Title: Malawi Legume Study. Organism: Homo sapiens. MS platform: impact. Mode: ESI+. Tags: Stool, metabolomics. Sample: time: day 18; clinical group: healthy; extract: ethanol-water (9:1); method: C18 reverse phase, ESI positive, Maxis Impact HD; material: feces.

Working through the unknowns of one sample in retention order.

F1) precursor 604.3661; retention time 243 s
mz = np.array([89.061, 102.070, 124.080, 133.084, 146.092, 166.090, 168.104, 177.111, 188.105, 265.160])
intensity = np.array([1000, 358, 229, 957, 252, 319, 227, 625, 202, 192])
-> Tentative composition C30H54NO11+. A better scan would help confirm this. Some main peaks are unassigned, so the spectrum may be mixed.

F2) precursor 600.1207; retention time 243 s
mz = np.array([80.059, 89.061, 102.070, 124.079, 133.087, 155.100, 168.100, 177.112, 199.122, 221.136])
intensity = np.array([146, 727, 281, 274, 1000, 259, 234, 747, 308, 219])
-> No confident match or formula.

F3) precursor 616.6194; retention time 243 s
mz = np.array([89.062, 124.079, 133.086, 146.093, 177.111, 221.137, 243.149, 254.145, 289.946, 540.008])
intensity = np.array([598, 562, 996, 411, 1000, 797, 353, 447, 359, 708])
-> Reads as inorganic or metal-containing ion. A better scan would help confirm this. Confidence 0.68.

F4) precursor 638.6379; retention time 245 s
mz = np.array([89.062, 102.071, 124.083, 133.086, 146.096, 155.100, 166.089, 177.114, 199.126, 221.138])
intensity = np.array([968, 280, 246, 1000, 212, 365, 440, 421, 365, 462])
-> Low-mass fragments fit 146.096 C10H12N+.

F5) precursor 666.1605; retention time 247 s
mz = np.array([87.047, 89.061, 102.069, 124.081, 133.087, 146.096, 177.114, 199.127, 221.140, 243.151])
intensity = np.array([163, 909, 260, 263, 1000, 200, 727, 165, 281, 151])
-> Low-mass fragments fit 146.096 C10H12N+.

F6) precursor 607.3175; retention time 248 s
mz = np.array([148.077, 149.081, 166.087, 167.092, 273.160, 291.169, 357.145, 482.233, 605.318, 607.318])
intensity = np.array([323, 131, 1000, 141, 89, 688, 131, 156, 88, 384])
ion = ["", "", "C9H12NO2+", "", "C16H21N2O2+", "C16H23N2O3+", "", "C31H32NO4+ loss of C2H11N3O3", "", "C33H43N4O7+ (precursor)"]
-> Tentative composition C33H43N4O7+. Likely class: Tetrapyrroles and derivatives. Confidence 0.88.

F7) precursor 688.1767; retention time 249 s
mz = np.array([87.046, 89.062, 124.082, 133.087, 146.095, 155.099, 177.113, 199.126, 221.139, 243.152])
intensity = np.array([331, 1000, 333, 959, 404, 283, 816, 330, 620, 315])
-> Not annotated.

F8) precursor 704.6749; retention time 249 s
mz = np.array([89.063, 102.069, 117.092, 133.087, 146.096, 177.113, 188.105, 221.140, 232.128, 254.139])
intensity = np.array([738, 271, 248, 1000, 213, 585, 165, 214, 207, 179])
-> Low-mass fragments fit 146.096 C10H12N+, 117.092 C6H13O2+.

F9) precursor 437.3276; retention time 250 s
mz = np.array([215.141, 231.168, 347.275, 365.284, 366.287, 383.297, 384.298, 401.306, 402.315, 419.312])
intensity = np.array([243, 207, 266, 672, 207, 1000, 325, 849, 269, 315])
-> Tentative composition C26H45O5+.

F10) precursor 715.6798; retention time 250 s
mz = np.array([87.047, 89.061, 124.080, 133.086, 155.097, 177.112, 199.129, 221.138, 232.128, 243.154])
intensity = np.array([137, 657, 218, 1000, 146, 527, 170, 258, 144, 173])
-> Low-mass fragments fit 133.086 C6H13O3+. Commonly read as 133.086 (polyethylene glycol unit), though other structures fit.

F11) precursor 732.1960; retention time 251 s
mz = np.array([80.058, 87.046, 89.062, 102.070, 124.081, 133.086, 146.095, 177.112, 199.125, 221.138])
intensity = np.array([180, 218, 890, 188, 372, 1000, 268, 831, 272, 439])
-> Tentative composition C37H34NO15+. A better scan would help confirm this.

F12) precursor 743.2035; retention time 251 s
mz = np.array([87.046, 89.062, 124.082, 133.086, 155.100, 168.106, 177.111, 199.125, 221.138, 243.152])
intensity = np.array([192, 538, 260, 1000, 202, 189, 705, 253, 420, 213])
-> Low-mass fragments fit 133.086 C6H13O3+. Commonly read as 133.086 (polyethylene glycol unit), though other structures fit.

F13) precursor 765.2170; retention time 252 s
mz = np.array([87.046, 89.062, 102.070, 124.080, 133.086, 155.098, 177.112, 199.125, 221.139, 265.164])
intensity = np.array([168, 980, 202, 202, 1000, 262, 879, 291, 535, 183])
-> Unknown.

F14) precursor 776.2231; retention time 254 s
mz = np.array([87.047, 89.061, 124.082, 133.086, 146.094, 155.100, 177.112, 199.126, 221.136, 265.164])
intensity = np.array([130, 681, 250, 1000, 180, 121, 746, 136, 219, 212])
ion = ["", "", "", "C6H13O3+", "", "", "C8H17O4+", "", "C10H21O5+", "C12H25O6+"]
-> Tentative composition C32H42NO21+. A better scan would help confirm this. Confidence 0.76.

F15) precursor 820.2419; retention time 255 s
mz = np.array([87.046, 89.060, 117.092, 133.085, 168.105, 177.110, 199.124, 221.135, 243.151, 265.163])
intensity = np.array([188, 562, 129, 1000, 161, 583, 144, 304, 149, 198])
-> Low-mass fragments fit 117.092 C6H13O2+, 89.060 C4H9O2+. Commonly read as 89.060 (polyethylene glycol unit), though other structures fit.

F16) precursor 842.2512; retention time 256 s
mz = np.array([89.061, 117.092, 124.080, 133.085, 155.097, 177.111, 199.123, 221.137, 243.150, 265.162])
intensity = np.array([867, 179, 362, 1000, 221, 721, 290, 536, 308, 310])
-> Low-mass fragments fit 117.092 C6H13O2+, 89.061 C4H9O2+. Commonly read as 89.061 (polyethylene glycol unit), though other structures fit.

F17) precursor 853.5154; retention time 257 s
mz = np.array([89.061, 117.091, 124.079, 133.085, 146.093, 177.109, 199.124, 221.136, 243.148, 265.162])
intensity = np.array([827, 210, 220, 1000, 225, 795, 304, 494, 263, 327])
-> Low-mass fragments fit 89.061 C4H9O2+. Commonly read as 89.061 (polyethylene glycol unit), though other structures fit.

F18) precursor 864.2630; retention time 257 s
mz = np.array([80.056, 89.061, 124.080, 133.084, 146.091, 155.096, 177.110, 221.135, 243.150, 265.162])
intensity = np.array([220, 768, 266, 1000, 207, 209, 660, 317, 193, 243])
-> Low-mass fragments fit 146.091 C5H12N3O2+, 89.061 C4H9O2+. Commonly read as 89.061 (polyethylene glycol unit), though other structures fit.

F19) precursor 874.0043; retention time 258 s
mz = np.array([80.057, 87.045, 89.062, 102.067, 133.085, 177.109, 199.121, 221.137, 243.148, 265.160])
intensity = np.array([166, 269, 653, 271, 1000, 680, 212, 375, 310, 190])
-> Low-mass fragments fit 87.045 C4H7O2+.

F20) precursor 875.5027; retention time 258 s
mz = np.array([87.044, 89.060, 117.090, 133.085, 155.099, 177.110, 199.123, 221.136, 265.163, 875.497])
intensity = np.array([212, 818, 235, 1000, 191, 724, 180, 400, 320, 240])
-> Low-mass fragments fit 89.060 C4H9O2+, 87.044 C4H7O2+. Commonly read as 89.060 (polyethylene glycol unit), though other structures fit.

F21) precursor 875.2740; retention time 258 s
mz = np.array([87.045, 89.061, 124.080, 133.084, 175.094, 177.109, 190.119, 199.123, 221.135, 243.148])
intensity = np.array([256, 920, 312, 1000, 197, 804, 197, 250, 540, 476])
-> Low-mass fragments fit 87.045 C4H7O2+.

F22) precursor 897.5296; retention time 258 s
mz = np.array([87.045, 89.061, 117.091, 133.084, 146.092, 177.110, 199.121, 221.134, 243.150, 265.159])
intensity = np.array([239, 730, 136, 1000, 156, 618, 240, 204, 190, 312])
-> Low-mass fragments fit 89.061 C4H9O2+, 87.045 C4H7O2+. Commonly read as 89.061 (polyethylene glycol unit), though other structures fit.

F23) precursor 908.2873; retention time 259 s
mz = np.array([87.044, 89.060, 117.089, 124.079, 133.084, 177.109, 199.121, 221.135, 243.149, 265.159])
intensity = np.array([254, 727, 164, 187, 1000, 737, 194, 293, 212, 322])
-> Low-mass fragments fit 89.060 C4H9O2+, 87.044 C4H7O2+. Commonly read as 89.060 (polyethylene glycol unit), though other structures fit.

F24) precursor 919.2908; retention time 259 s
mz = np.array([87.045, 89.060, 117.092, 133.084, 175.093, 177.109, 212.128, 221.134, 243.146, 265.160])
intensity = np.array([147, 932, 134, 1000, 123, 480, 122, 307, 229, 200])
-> Low-mass fragments fit 89.060 C4H9O2+, 87.045 C4H7O2+. Commonly read as 89.060 (polyethylene glycol unit), though other structures fit.

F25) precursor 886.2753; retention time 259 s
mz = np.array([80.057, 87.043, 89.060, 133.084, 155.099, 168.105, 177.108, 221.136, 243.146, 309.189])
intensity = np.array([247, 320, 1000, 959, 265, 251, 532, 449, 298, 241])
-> Low-mass fragments fit 89.060 C4H9O2+, 87.043 C4H7O2+. Commonly read as 89.060 (polyethylene glycol unit), though other structures fit.

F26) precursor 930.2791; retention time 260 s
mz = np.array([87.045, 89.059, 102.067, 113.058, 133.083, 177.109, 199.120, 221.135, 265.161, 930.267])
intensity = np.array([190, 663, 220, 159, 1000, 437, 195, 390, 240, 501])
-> Low-mass fragments fit 89.059 C4H9O2+, 87.045 C4H7O2+. Commonly read as 89.059 (polyethylene glycol unit), though other structures fit.

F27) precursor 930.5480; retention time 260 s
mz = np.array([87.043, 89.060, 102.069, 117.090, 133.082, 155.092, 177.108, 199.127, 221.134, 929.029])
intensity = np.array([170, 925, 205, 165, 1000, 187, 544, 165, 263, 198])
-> Low-mass fragments fit 89.060 C4H9O2+, 87.043 C4H7O2+. Commonly read as 89.060 (polyethylene glycol unit), though other structures fit.

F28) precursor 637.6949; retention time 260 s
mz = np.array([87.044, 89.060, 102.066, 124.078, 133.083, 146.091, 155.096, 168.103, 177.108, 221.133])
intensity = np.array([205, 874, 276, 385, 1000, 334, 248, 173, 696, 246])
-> Low-mass fragments fit 146.091 C5H12N3O2+, 89.060 C4H9O2+, 87.044 C4H7O2+. Commonly read as 89.060 (polyethylene glycol unit), though other structures fit.

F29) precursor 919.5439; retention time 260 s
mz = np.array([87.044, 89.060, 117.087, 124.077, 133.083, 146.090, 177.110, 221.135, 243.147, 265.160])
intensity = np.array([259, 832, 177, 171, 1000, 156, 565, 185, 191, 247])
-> Low-mass fragments fit 89.060 C4H9O2+, 87.044 C4H7O2+. Commonly read as 89.060 (polyethylene glycol unit), though other structures fit.

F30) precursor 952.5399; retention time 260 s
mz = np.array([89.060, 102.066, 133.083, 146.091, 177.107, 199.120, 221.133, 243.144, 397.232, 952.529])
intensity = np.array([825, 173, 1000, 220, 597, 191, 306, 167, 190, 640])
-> Low-mass fragments fit 89.060 C4H9O2+. Commonly read as 89.060 (polyethylene glycol unit), though other structures fit.

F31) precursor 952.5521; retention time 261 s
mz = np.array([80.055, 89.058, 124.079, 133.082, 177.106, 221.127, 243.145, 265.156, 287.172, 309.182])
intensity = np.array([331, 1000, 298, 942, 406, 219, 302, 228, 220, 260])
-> Low-mass fragments fit 89.058 C4H9O2+. Commonly read as 89.058 (polyethylene glycol unit), though other structures fit.

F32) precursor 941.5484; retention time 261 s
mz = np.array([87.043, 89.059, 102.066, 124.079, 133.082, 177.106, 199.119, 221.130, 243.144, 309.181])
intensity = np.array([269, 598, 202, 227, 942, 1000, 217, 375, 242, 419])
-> Low-mass fragments fit 89.059 C4H9O2+, 87.043 C4H7O2+. Commonly read as 89.059 (polyethylene glycol unit), though other structures fit.

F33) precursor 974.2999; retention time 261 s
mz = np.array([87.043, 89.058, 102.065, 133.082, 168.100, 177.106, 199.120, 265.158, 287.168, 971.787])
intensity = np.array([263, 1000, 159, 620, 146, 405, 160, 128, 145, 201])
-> Low-mass fragments fit 89.058 C4H9O2+, 87.043 C4H7O2+. Commonly read as 89.058 (polyethylene glycol unit), though other structures fit.

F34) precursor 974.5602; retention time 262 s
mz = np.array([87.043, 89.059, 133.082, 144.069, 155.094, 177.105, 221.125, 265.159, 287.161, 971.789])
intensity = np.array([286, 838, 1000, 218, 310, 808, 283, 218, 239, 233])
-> Low-mass fragments fit 89.059 C4H9O2+, 87.043 C4H7O2+. Commonly read as 89.059 (polyethylene glycol unit), though other structures fit.
